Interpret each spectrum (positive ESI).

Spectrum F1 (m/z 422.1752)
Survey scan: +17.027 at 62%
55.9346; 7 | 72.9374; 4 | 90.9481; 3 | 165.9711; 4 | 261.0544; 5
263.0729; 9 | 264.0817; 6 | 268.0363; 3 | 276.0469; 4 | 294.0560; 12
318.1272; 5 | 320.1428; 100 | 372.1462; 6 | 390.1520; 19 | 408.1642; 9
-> Likely iron adduct ion: FeC16H35N4O3Cl+. Confidence 0.69. Elutes at 728 s. CE 32.

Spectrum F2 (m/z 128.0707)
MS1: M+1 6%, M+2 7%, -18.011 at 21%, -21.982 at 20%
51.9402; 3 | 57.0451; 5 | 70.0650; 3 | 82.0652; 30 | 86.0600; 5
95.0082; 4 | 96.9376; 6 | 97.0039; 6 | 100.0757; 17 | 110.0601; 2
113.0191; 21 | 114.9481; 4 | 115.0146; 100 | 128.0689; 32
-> Composition C6H10NO2+; not identified further. This scan alone may not settle the call. Some main peaks are unassigned, so the spectrum may be mixed. Elutes at 726 s. CE 32.

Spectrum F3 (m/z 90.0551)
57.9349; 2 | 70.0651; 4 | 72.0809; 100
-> Ion formula probably C3H8NO2+. Some main peaks are unassigned, so the spectrum may be mixed. The spectrum may be mixed. Elutes at 727 s. CE 32.

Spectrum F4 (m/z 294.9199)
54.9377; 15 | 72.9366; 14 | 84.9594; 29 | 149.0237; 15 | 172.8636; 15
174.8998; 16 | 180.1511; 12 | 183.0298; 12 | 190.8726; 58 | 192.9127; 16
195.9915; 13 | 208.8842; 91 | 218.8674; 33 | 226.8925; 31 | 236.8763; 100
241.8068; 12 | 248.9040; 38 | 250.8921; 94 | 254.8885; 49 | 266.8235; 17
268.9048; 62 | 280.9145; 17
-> Likely inorganic or metal-containing ion. Confidence 0.80. The spectrum may be mixed. Elutes at 727 s. CE 32.

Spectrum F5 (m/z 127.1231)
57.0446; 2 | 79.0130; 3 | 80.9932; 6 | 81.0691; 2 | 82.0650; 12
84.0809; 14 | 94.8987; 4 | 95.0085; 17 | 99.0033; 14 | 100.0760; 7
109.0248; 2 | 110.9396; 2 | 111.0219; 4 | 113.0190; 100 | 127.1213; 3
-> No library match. No formula scored well. Low-mass fragments fit 84.0809 C5H10N+, 82.0650 C5H8N+. The spectrum may be mixed. Elutes at 727 s. CE 32.

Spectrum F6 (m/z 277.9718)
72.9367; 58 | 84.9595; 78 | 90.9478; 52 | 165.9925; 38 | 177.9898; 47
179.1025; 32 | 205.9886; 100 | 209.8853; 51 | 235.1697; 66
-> Likely inorganic or metal-containing ion. This scan alone may not settle the call. Confidence 0.78. Elutes at 725 s. CE 32.

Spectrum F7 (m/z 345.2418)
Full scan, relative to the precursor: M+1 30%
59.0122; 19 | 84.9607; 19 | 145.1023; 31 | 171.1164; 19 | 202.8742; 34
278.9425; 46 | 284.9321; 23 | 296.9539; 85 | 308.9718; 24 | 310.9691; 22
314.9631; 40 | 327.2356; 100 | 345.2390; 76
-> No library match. No formula scored well. Low-mass fragments fit 171.1164 C13H15+, 59.0122 C2H3O2+. Elutes at 724 s. CE 32.

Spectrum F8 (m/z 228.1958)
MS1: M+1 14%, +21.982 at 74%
55.0545; 15 <C4H7+> | 67.0542; 26 <C5H7+> | 69.0701; 16 <C5H9+> | 81.0699; 37 <C6H9+> | 83.0855; 39 <C6H11+>
95.0857; 95 <C7H11+> | 97.1011; 26 <C7H13+> | 109.1012; 68 <C8H13+> | 119.0854; 16 <C9H11+> | 133.1010; 21 <C10H13+>
137.0968; 12 | 147.1166; 14 <C11H15+> | 151.1486; 13 <C11H19+> | 168.9249; 98 | 175.1484; 82 <C13H19+>
183.9136; 13 | 185.9281; 68 | 186.9353; 60 | 193.1579; 47 <C13H21O+> | 203.9389; 100
211.1696; 20 <C13H23O2+> | 213.9595; 19
-> Composition C13H26NO2+; not identified further. Confidence 0.99. Elutes at 728 s. CE 32.

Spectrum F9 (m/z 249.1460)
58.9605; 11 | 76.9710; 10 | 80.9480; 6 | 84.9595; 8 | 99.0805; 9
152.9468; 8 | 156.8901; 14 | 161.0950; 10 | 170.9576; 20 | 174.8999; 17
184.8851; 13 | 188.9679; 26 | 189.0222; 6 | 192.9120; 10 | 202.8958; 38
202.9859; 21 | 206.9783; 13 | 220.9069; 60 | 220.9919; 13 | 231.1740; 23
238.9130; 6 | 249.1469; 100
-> Likely inorganic or metal-containing ion. Confidence 0.80. The spectrum may be mixed. Elutes at 725 s. CE 32.

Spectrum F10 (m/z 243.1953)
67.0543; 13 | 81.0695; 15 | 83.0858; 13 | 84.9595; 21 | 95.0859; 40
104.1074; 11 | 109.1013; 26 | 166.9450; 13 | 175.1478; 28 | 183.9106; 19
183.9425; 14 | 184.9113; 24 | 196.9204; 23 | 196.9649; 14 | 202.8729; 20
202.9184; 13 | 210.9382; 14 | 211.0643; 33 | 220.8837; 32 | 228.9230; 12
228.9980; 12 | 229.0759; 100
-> Composition C14H27O3+; not identified further. This scan alone may not settle the call. Some main peaks are unassigned, so the spectrum may be mixed. The spectrum may be mixed. Elutes at 724 s. CE 32.

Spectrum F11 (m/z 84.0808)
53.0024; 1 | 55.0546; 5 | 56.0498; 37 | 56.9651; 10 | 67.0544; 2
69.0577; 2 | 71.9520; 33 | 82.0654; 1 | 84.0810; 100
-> Composition C5H10N+; not identified further. This scan alone may not settle the call. The spectrum may be mixed. Elutes at 725 s. CE 32.

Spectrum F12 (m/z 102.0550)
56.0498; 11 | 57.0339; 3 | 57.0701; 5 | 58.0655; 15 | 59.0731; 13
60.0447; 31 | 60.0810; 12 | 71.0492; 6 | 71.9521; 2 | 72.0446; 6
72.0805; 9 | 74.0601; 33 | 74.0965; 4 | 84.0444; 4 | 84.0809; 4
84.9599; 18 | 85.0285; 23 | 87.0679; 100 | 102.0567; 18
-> Likely formula C4H7NO2 ([M+H]+, ion C4H8NO2+). The spectrum may be mixed. Elutes at 727 s. CE 32.

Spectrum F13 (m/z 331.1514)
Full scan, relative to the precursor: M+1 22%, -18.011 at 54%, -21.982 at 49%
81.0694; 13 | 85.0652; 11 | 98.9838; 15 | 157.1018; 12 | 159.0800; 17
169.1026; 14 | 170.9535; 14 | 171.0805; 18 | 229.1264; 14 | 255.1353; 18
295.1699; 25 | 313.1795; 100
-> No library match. No formula scored well. Low-mass fragments fit 157.1018 C12H13+, 85.0652 C5H9O+, 81.0694 C6H9+. Elutes at 725 s. CE 32.

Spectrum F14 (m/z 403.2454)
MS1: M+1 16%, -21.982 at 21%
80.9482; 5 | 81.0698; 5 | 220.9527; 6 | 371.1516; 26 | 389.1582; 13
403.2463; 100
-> Ion formula probably C22H36NaO5+. This scan alone may not settle the call. Elutes at 724 s. CE 32.

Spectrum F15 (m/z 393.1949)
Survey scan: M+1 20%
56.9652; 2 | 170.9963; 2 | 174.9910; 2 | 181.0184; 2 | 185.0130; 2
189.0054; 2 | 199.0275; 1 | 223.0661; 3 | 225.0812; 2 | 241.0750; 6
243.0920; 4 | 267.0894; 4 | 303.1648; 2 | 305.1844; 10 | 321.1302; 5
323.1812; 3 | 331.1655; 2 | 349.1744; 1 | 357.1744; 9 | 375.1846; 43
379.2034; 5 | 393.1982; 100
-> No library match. No formula scored well. Losses from the precursor: H2O to 375.1846, 2 H2O to 357.1744. Elutes at 728 s. CE 32.

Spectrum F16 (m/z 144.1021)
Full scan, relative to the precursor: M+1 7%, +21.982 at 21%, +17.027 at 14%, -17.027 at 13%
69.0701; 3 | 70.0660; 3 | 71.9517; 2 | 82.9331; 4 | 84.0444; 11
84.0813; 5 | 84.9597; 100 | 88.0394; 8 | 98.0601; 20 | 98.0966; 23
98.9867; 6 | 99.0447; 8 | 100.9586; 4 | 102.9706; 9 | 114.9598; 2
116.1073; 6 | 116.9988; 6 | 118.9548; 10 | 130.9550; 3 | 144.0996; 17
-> Composition C7H14NO2+; not identified further. Elutes at 725 s. CE 32.

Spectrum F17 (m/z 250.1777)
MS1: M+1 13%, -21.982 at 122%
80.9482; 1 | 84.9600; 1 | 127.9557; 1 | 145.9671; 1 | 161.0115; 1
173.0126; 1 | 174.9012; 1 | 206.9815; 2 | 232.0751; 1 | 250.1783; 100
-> Composition C13H25NNaO2+; not identified further. Another ion of the same compound would help confirm this. Elutes at 726 s. CE 32.

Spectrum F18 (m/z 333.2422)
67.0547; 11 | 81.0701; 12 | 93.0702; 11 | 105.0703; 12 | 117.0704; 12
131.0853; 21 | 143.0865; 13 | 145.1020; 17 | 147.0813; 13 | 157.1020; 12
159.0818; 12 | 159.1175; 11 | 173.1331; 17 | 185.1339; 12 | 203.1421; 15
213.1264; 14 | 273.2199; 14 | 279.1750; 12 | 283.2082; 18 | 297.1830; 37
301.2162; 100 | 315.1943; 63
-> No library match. No formula scored well. Losses from the precursor: CH4O to 301.2162. Low-mass fragments fit 173.1331 C13H17+, 159.1175 C12H15+, 131.0853 C10H11+, 117.0704 C9H9+, 105.0703 C8H9+, 93.0702 C7H9+, 81.0701 C6H9+, 67.0547 C5H7+. The spectrum may be mixed. Elutes at 728 s. CE 32.

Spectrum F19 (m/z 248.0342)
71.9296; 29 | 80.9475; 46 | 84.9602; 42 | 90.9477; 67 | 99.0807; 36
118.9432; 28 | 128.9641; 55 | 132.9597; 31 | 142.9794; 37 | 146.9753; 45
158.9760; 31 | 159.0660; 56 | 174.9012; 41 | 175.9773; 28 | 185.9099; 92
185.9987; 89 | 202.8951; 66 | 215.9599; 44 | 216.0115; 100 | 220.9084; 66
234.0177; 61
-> Likely inorganic or metal-containing ion. Confidence 0.80. Elutes at 726 s. CE 32.

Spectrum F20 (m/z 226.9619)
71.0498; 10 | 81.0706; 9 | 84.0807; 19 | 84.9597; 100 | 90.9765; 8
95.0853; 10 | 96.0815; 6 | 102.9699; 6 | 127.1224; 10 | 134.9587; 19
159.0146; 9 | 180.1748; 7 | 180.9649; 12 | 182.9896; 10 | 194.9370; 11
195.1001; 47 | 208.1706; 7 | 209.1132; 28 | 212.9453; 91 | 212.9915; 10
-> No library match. No formula scored well. The spectrum may be mixed. Elutes at 727 s. CE 32.

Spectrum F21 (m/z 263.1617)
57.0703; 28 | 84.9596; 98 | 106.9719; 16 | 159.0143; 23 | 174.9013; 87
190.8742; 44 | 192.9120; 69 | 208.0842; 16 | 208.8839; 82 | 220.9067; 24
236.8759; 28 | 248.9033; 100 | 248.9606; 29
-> Likely inorganic or metal-containing ion. Confidence 0.80. The spectrum may be mixed. Elutes at 723 s. CE 32.

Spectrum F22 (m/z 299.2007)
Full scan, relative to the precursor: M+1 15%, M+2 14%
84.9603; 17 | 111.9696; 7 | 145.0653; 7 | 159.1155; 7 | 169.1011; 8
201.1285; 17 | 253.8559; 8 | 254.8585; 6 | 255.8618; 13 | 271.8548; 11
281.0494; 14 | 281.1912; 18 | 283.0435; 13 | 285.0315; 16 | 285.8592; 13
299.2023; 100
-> Ion formula probably C20H27O2+. Elutes at 723 s. CE 32.

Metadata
Species: Homo sapiens
Mass spectrometer: Thermo Q Exactive HF-X Orbitrap
Study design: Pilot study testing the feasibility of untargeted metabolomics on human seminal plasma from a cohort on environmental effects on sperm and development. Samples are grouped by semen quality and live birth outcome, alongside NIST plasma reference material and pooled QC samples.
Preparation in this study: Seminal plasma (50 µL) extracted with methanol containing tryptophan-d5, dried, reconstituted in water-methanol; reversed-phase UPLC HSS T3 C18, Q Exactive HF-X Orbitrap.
Run details: material: seminal plasma; clinical group: normal semen quality; birth outcome: Not-live birth
Data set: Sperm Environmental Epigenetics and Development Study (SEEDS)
